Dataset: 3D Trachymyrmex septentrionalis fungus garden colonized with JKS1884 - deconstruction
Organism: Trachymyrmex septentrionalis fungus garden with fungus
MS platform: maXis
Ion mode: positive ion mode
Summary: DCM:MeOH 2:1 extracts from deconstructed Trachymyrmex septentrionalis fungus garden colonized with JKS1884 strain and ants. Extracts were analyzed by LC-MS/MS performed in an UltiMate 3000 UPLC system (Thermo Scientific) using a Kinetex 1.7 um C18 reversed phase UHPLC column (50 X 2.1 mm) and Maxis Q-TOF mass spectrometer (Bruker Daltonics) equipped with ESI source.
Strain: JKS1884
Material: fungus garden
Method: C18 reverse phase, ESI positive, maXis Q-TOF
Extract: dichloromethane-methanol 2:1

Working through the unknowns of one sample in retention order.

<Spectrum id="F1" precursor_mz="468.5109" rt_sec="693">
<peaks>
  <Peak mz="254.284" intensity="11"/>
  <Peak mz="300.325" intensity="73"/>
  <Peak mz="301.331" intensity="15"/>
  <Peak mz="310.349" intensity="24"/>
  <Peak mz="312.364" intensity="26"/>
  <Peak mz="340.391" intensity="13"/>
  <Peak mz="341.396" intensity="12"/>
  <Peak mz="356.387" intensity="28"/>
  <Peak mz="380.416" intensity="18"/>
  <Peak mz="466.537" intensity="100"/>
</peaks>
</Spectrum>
Best ion formula, uncertain: C31H66NO+. This scan alone may not settle the call.

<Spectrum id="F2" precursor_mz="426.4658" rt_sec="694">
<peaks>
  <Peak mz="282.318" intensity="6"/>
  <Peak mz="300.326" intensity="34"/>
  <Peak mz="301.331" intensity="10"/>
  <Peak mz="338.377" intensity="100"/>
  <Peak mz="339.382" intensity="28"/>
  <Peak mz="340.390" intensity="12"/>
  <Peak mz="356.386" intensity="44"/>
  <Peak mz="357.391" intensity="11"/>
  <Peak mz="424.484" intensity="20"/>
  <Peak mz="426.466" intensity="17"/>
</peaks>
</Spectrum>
Best ion formula, uncertain: C28H60NO+. This scan alone may not settle the call.

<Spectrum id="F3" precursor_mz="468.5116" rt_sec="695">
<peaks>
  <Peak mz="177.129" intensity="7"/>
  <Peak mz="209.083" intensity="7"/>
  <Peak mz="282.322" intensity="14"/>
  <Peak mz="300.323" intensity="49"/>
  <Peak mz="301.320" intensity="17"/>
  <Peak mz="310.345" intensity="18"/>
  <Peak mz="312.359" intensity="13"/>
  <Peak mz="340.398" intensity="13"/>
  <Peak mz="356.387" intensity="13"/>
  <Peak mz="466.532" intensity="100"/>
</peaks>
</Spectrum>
Best ion formula, uncertain: C31H66NO+. This scan alone may not settle the call. Some main peaks are unassigned, so the spectrum may be mixed.

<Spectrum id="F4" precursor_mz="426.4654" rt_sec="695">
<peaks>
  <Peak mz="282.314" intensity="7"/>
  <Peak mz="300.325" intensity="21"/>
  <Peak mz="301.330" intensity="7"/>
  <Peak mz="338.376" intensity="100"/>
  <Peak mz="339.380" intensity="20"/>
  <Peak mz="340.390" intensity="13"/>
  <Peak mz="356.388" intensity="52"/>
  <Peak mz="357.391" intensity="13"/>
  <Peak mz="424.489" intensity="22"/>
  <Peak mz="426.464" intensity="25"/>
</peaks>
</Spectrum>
Best ion formula, uncertain: C28H60NO+. This scan alone may not settle the call.

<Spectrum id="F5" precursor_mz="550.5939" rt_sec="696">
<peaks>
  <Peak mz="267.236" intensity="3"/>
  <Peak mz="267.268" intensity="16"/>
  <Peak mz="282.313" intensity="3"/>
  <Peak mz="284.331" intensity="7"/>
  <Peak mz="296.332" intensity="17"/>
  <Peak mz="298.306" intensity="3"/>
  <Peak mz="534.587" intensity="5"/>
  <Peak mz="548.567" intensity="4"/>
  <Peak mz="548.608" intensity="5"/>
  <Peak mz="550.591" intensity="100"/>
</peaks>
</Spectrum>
Best ion formula, uncertain: C37H76NO+. This scan alone may not settle the call. Estimated probability 0.81.
Assigned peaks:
- 267.268 C18H35O+
- 284.331 C19H42N+
- 296.332 C20H42N+
- 550.591 C37H76NO+ precursor

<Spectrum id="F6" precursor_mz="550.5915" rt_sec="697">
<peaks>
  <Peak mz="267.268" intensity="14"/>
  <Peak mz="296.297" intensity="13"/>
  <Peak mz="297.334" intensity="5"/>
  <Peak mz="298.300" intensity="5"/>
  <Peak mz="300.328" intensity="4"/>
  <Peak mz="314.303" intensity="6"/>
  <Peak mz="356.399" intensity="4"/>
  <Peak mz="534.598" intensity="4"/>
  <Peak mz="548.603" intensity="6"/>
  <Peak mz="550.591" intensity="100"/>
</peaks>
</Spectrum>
Best ion formula, uncertain: C37H76NO+.

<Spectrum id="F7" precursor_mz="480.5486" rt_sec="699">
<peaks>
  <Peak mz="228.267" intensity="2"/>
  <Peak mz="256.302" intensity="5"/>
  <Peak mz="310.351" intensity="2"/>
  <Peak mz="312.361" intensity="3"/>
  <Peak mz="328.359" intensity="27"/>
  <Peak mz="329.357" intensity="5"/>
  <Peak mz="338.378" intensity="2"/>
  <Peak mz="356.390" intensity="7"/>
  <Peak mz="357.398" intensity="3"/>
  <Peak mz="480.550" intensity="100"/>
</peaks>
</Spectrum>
Best ion formula, uncertain: C33H70N+. This scan alone may not settle the call.

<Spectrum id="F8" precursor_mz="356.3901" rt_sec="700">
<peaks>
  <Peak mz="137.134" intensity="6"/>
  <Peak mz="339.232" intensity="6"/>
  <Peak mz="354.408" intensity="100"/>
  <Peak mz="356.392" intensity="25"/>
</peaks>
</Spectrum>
Best ion formula, uncertain: C23H50NO+. This scan alone may not settle the call. Some main peaks are unassigned, so the spectrum may be mixed.

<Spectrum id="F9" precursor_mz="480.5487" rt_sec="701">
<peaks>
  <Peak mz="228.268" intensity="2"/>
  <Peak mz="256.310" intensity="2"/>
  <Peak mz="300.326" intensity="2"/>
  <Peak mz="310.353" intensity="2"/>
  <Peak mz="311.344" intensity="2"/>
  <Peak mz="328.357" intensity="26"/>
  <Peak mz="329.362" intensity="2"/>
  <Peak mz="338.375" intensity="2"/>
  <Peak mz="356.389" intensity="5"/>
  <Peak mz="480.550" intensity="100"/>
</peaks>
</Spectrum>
Best ion formula, uncertain: C33H70N+. This scan alone may not settle the call.

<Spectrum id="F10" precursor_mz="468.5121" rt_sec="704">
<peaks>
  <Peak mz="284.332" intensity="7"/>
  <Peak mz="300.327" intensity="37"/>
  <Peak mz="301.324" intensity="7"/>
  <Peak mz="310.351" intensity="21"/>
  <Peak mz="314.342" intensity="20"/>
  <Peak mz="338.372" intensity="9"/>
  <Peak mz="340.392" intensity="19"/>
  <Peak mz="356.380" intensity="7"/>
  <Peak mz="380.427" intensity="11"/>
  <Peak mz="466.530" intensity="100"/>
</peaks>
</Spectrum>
Best ion formula, uncertain: C31H66NO+.

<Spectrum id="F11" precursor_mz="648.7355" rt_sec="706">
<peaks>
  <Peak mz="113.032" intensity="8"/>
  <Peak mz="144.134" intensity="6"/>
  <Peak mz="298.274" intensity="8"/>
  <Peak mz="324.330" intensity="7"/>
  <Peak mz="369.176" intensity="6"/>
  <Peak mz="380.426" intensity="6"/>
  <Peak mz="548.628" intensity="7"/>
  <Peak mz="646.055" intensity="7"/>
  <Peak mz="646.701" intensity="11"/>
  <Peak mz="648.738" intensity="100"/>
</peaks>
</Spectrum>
Best ion formula, uncertain: C45H94N+. This scan alone may not settle the call.

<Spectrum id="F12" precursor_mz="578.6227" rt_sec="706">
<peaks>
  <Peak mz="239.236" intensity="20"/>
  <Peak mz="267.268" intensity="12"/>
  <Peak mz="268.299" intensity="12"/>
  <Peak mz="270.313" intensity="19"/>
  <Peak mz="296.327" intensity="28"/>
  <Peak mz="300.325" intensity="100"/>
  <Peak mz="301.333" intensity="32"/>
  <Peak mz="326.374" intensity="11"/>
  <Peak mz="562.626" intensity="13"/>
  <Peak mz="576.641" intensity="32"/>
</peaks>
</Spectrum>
Best ion formula, uncertain: C39H80NO+. This scan alone may not settle the call.

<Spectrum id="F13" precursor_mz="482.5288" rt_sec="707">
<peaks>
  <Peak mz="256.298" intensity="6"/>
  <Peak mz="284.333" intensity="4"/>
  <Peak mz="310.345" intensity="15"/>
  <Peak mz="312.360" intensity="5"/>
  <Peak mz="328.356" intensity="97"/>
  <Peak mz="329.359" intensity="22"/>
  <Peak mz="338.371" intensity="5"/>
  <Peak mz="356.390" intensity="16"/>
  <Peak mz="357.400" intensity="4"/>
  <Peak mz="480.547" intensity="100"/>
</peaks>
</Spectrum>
Composition C32H68NO+; not identified further. This scan alone may not settle the call.

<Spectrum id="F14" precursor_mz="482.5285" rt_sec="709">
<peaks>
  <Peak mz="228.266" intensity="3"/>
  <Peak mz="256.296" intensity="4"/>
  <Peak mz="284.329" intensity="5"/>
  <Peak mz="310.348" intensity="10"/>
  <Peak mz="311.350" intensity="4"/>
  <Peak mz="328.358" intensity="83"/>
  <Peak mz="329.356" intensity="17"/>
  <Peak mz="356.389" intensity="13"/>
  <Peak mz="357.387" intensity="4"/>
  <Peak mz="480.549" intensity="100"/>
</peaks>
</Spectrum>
Composition C32H68NO+; not identified further. This scan alone may not settle the call.

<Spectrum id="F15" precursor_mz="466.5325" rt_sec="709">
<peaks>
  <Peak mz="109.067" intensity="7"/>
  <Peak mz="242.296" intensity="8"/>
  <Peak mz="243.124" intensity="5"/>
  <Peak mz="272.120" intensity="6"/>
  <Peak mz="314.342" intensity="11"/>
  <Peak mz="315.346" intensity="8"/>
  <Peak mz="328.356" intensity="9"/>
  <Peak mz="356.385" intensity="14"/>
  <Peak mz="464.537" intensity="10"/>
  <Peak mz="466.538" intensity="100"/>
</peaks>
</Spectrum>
Best ion formula, uncertain: C32H68N+. This scan alone may not settle the call.

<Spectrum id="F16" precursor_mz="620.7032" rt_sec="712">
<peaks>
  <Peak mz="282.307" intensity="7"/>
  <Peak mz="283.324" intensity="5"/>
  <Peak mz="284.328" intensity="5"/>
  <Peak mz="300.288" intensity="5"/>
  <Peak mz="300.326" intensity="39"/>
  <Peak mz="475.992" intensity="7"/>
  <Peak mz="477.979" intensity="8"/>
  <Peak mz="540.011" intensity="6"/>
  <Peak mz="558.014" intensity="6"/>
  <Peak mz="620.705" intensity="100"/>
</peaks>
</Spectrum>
Reads as inorganic or metal-containing ion. This scan alone may not settle the call. Estimated probability 0.76.

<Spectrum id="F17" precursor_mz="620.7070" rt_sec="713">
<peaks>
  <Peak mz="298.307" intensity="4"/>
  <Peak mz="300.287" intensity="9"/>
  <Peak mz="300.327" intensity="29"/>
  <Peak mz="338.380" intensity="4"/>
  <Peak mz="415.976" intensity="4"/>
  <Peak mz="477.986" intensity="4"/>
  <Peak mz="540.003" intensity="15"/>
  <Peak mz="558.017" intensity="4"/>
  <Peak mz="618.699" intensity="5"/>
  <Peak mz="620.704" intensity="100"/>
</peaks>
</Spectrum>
Reads as inorganic or metal-containing ion. This scan alone may not settle the call. Estimated probability 0.75.

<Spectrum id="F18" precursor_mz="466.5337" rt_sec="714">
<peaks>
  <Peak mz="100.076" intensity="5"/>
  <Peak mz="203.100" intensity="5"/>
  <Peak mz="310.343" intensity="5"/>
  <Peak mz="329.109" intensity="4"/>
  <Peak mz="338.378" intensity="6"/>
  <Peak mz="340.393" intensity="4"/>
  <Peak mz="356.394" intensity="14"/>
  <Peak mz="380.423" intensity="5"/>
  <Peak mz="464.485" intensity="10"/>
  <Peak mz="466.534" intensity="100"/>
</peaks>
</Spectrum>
Best ion formula, uncertain: C32H68N+.

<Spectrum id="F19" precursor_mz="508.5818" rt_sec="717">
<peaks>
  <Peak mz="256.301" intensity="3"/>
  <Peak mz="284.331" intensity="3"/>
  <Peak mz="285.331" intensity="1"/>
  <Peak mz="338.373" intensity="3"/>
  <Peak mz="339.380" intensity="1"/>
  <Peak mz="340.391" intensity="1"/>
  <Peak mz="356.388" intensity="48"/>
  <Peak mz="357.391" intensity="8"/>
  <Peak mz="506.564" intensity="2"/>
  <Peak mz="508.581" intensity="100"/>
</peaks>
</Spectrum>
Best ion formula, uncertain: C35H74N+. This scan alone may not settle the call.

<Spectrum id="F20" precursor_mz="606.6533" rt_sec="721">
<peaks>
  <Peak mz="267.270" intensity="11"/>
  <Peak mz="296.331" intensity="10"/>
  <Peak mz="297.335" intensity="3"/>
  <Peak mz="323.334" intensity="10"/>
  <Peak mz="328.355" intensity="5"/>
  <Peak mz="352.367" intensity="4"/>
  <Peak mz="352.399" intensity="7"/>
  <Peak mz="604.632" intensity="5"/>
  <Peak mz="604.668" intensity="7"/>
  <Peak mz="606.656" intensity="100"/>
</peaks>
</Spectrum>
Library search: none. No formula scored well.

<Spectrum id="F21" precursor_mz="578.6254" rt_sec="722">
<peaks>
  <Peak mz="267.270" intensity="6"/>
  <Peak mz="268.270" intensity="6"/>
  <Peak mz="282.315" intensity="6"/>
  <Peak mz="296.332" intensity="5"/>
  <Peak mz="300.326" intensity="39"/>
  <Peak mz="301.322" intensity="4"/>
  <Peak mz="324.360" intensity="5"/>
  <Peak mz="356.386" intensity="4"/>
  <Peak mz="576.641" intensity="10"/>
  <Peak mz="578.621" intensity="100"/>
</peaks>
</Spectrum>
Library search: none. Tentative formulas, best first: C39H80NO+, score 0.15.

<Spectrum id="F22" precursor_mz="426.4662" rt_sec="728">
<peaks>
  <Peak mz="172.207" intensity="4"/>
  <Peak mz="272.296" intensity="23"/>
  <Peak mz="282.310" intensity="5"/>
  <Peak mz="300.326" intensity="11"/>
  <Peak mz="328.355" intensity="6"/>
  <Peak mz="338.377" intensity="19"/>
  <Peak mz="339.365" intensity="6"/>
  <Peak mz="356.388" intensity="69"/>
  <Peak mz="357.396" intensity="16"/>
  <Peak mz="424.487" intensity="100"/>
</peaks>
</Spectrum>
Composition C28H60NO+; not identified further. This scan alone may not settle the call. Estimated probability 0.92.
Assigned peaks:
- 172.207 C11H26N+
- 272.296 C17H38NO+
- 300.326 C19H42NO+
- 338.377 C23H48N+
- 356.388 C23H50NO+

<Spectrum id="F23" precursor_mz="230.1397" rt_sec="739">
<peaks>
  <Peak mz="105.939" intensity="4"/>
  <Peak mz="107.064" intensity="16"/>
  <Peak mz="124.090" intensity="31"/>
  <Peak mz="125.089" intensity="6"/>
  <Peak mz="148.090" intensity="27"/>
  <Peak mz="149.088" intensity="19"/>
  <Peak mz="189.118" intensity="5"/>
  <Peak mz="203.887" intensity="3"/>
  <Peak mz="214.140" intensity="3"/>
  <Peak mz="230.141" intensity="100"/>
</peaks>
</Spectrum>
Best ion formula, uncertain: C12H16N5+. This scan alone may not settle the call.

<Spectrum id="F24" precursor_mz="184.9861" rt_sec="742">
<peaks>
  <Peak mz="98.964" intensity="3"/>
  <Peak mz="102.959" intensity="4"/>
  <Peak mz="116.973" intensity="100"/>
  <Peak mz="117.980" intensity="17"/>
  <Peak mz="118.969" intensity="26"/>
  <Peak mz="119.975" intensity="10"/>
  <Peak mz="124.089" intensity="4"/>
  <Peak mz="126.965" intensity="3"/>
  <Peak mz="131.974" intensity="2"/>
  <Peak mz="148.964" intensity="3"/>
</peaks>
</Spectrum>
Reads as inorganic or metal-containing ion. Estimated probability 0.80.

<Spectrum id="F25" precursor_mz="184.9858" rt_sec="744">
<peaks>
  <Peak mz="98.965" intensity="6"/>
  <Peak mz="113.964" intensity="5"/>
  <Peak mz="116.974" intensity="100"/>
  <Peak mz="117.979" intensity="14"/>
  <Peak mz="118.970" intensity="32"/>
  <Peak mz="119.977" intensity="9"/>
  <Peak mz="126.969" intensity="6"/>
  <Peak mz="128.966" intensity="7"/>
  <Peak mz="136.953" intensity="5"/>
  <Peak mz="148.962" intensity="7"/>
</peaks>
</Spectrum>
Reads as inorganic or metal-containing ion. Estimated probability 0.80.

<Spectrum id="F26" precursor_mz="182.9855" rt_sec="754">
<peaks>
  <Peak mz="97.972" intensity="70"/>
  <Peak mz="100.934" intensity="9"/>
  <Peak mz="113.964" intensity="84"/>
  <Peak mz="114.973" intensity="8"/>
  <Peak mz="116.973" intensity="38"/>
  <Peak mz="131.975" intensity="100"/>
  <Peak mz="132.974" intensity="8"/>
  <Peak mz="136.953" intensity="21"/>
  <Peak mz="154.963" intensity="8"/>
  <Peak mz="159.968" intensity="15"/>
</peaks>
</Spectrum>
Reads as inorganic or metal-containing ion. Estimated probability 0.80.

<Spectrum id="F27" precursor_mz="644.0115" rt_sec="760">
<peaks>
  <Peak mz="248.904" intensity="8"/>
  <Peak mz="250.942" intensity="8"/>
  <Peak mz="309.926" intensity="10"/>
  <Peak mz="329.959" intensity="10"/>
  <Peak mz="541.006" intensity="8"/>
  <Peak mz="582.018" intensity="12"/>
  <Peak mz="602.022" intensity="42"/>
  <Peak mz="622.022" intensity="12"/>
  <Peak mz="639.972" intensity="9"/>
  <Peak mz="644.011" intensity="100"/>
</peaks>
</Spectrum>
Reads as inorganic or metal-containing ion. Estimated probability 0.65.

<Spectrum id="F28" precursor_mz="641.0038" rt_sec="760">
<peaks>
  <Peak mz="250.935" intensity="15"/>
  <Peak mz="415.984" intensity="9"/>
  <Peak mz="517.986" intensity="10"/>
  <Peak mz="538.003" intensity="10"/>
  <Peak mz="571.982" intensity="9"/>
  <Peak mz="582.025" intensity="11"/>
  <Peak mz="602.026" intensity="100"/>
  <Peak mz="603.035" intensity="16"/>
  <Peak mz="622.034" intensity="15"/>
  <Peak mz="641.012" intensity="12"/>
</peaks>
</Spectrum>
Reads as inorganic or metal-containing ion. Estimated probability 0.65.

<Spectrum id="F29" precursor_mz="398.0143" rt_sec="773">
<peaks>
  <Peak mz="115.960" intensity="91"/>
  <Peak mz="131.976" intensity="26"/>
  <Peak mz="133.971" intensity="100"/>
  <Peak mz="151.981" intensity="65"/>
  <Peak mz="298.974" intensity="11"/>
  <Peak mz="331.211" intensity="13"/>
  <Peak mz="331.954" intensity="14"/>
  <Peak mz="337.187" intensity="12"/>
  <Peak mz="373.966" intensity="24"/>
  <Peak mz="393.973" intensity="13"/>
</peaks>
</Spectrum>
Reads as inorganic or metal-containing ion. Estimated probability 0.80.

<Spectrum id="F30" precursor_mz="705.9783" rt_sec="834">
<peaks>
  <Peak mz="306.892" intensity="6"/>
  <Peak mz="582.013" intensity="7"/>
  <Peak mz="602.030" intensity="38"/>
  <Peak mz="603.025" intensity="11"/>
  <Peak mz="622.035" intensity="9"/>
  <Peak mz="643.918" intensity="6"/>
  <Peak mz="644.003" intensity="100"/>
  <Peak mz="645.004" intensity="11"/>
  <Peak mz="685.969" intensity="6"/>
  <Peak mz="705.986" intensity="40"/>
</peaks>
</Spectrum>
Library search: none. No formula scored well.
